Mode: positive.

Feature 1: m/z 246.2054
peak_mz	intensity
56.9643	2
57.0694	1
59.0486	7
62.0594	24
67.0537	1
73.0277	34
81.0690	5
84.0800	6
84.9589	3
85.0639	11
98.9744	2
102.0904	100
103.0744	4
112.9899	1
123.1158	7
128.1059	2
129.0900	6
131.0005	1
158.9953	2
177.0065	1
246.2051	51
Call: Likely CC1(C)CC(OCCO)CC(C)(C)N1CCO (C13H27NO3, [M+H]+). Estimated probability 0.72. RT = 4.2 min.
Fragment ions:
  246.2051 precursor
  129.0900 C7H13O2+ (C6H15NO lost)
  123.1158 C9H15+ (C4H13NO3 lost)
  102.0904 C5H12NO+ (C8H16O2 lost)
  85.0639 C5H9O+ (C8H19NO2 lost)
  84.0800 C5H10N+ tetrahydropyridinium (piperidine type)
  81.0690 C6H9+ (C7H19NO3 lost)
  73.0277 C3H5O2+ (C10H23NO lost)
  62.0594 C2H8NO+ (C11H20O2 lost)
  59.0486 C3H7O+ (C10H21NO2 lost)
Chance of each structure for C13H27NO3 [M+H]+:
  CC1(C)CC(OCCO)CC(C)(C)N1CCO: 72%
  1,3-bis(2-hydroxyethyl)-2,2,6,6-tetramethylpiperidin-4-ol, CC1(C)CC(O)C(CCO)C(C)(C)N1CCO: 3%
  none of these: 25%

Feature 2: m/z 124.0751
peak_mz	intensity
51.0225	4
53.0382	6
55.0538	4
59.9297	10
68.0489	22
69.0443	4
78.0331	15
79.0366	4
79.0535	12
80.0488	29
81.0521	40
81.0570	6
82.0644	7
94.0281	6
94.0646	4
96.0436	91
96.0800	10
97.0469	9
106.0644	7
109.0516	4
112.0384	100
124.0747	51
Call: Likely formula C7H9NO ([M+H]+, ion C7H10NO+). Estimated probability 0.72. RT = 4.2 min.
Fragment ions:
  124.0747 precursor
  106.0644 C7H8N+ (H2O lost)
  96.0800 C6H10N+ (CO lost)
  96.0436 C5H6NO+ (C2H4 lost)
  94.0281 C5H4NO+ (C2H6 lost)
  82.0644 C5H8N+ (C2H2O lost)
  80.0488 C5H6N+ (C2H4O lost)
  79.0535 C6H7+ (CH3NO lost)
  78.0331 C5H4N+ (C2H6O lost)
  68.0489 C4H6N+ (C3H4O lost)
  55.0538 C4H7+ (C3H3NO lost)
  53.0382 C4H5+ (C3H5NO lost)
  51.0225 C4H3+ (C3H7NO lost)

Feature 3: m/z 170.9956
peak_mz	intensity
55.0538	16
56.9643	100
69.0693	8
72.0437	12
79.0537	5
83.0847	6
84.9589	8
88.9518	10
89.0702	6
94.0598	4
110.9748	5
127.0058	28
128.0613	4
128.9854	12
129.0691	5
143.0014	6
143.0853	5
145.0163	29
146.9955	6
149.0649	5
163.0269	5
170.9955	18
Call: Probably not a sample metabolite as such: calcium adduct ion, CaC5H7O4+. Estimated probability 0.69. RT = 4.3 min

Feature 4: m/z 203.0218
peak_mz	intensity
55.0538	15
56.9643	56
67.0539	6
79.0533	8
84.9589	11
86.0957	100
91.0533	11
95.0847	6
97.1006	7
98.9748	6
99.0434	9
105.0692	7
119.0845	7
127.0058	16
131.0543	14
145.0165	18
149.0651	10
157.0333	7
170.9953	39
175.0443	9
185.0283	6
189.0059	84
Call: Precursor loses CH4O to 170.9953, C6H10O4 to 56.9643. Low-mass fragments fit 99.0434 C5H7O2+, 67.0539 C5H7+, 55.0538 C4H7+. RT = 4.3 min

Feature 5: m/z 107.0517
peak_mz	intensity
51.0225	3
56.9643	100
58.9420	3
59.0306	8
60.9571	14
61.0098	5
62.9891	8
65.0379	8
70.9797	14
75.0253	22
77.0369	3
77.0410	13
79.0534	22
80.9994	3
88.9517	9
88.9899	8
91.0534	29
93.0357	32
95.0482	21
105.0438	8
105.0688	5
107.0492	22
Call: Tentative composition C4H11OS+. The call may need more than this one scan. Much of the strong signal is not assigned to this ion. RT = 4.3 min

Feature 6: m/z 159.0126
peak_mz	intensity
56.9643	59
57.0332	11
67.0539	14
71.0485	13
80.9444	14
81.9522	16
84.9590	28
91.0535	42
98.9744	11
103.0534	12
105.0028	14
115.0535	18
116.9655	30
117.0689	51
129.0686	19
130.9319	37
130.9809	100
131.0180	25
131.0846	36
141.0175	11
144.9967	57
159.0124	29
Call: Precursor loses CO to 131.0180, C2H4 to 130.9809, C3H6 to 116.9655. Low-mass fragments fit 67.0539 C5H7+, 57.0332 C3H5O+. RT = 4.3 min

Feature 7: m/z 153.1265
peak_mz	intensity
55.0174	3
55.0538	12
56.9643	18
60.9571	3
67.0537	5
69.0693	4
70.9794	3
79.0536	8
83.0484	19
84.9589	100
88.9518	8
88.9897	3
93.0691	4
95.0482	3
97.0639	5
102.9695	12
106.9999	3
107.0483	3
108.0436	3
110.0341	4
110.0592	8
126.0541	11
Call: Likely formula C10H16O ([M+H]+, ion C10H17O+). Much of the strong signal is not assigned to this ion. RT = 4.3 min

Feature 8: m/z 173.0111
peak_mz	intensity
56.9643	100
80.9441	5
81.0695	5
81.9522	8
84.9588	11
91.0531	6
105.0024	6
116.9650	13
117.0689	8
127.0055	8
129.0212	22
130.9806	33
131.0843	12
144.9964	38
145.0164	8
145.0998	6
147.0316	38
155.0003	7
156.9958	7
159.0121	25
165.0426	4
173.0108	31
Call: Probably not a sample metabolite as such: magnesium adduct ion, MgC5H9O3S+. Estimated probability 0.63. RT = 4.3 min

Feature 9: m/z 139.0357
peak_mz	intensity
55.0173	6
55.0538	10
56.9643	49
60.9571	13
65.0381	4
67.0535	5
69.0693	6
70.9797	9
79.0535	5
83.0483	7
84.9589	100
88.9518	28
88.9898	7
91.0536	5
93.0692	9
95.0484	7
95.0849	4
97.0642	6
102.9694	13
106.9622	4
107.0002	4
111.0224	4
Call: Low-mass fragments fit 83.0483 C5H7O+, 55.0538 C4H7+, 55.0173 C3H3O+. RT = 4.3 min

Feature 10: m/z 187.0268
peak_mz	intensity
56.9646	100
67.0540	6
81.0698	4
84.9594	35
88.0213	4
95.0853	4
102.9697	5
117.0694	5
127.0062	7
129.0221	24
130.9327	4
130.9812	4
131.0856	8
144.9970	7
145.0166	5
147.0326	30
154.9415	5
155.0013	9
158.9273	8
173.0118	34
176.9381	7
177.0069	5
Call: Low-mass fragments fit 67.0540 C5H7+. RT = 4.3 min

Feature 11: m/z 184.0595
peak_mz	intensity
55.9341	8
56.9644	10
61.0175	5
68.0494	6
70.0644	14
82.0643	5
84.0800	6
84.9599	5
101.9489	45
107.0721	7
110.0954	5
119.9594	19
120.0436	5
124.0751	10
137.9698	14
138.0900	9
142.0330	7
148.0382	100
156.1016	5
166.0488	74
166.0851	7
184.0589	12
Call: Likely formula C8H9NO4 ([M+H]+, ion C8H10NO4+). Estimated probability 0.88. RT = 4.3 min.
Fragment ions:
  184.0589 precursor
  166.0488 C8H8NO3+ (H2O lost)
  148.0382 C8H6NO2+ (2 H2O lost)
  120.0436 C7H6NO+ (CH2O2 + H2O lost)
  84.0800 C5H10N+ (C3O4 lost)
  82.0643 C5H8N+ (C3H2O4 lost)
  70.0644 C4H8N+ (C4H2O4 lost)
  68.0494 C4H6N+ (C4H4O4 lost)
Chance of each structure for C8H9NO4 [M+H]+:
  3-hydroxy-4,5-bis(hydroxymethyl)pyridine-2-carbaldehyde, O=Cc1ncc(CO)c(CO)c1O: 6%
  5-Pyridoxic acid, Cc1ncc(C(=O)O)c(CO)c1O: 4%
  none of these: 90%

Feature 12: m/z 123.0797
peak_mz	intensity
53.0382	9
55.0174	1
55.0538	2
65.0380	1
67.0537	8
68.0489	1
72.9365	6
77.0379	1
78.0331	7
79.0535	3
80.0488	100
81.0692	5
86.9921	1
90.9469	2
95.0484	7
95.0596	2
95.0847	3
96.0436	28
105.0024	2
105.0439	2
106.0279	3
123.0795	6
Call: Tentative composition C8H11O+. This ion alone may not settle the call. Much of the strong signal is not assigned to this ion. RT = 4.3 min

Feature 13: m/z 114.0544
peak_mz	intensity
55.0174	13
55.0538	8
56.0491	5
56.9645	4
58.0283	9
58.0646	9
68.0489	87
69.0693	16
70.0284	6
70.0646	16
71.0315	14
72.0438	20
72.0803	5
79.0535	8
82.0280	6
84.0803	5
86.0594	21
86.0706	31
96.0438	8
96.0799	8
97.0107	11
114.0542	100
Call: Likely formula C5H7NO2 ([M+H]+, ion C5H8NO2+). Estimated probability 0.87. RT = 4.3 min.
Fragment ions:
  114.0542 precursor
  96.0438 C5H6NO+ (H2O lost)
  86.0594 C4H8NO+ (CO lost)
  82.0280 C4H4NO+ (CH4O lost)
  72.0438 C3H6NO+ (C2H2O lost)
  70.0646 C4H8N+ (CO2 lost)
  70.0284 C3H4NO+ (C2H4O lost)
  68.0489 C4H6N+ (CH2O2 lost)
  58.0646 C3H8N+ (C2O2 lost)
  58.0283 C2H4NO+ (C3H4O lost)
  56.0491 C3H6N+ (C2H2O2 lost)
  55.0538 C4H7+ (CHNO2 lost)
  55.0174 C3H3O+ (C2H5NO lost)

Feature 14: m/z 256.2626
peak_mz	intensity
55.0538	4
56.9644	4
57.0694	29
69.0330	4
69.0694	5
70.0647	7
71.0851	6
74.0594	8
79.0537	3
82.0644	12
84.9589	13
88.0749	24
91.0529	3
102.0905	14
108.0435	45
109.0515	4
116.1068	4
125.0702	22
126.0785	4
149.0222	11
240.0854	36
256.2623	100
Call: Tentatively Palmitamide, CCCCCCCCCCCCCCCC(N)=O or a related isomer (C16H33NO, [M+H]+). RT = 4.3 min

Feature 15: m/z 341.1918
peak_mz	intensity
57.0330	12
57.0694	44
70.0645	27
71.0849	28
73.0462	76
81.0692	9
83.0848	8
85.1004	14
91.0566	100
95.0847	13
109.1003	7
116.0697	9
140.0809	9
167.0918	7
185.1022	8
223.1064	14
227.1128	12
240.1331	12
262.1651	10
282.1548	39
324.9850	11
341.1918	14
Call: Low-mass fragments fit 167.0918 C7H11N4O+, 140.0809 C6H10N3O+, 116.0697 C5H10NO2+, 109.1003 C8H13+, 95.0847 C7H11+, 85.1004 C6H13+, 83.0848 C6H11+, 81.0692 C6H9+, 71.0849 C5H11+, 70.0645 C4H8N+, 57.0694 C4H9+, 57.0330 C3H5O+. Commonly read as 70.0645 (proline immonium), though other structures fit. RT = 4.4 min

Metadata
Source: Homo sapiens
Mass spectrometer: Orbitrap Fusion Lumos
Preparation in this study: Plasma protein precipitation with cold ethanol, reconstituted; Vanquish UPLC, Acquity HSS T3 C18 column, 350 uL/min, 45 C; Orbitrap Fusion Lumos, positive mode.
Method: C18 HSS T3, positive mode
Group: suite 3 material A
Extract: cold ethanol protein precipitation
Material: plasma (NIST RM 8231 suite)
Dataset: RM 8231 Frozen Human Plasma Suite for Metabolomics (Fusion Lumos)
